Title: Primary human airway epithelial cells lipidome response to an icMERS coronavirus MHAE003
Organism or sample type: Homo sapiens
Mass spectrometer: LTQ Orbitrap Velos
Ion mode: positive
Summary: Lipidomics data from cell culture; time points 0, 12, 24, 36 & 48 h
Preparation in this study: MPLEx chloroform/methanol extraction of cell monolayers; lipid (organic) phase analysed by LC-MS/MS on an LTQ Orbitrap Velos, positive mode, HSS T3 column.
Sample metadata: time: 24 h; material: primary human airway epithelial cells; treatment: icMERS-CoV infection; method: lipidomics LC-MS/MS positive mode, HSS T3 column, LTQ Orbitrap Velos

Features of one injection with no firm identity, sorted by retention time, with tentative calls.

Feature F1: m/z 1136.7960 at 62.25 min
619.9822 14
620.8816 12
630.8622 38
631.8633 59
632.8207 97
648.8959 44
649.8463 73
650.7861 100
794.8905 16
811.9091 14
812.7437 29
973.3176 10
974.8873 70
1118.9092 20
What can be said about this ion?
Best ion formula, uncertain: C60H114NO18+. Another ion of the same compound would help confirm this.

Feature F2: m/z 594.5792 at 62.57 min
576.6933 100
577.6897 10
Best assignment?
Best ion formula, uncertain: C38H76NO3+.

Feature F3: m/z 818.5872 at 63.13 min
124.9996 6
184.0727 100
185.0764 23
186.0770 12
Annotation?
Probably PC 36:2;O2, C44H84NO10P, as [M+H]+.
Assigned peaks: 124.9996: C2H6O4P+; 184.0727: C5H15NO4P+
